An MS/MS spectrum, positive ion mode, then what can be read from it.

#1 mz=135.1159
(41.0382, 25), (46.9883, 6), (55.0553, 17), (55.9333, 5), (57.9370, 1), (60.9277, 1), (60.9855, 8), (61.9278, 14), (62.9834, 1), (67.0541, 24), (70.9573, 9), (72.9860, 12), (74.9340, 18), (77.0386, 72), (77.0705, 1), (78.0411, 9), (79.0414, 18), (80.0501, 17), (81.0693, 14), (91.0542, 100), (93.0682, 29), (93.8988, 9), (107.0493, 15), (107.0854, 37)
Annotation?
Ion formula probably C10H15+.
Fragment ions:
- 41.0382 C3H5+
- 55.0553 C4H7+
- 67.0541 C5H7+
- 77.0386 C6H5+
- 81.0693 C6H9+
- 91.0542 C7H7+
- 107.0854 C8H11+

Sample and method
Source: Homo sapiens
Acquired on: 6545 Q-TOF LC/MS
Study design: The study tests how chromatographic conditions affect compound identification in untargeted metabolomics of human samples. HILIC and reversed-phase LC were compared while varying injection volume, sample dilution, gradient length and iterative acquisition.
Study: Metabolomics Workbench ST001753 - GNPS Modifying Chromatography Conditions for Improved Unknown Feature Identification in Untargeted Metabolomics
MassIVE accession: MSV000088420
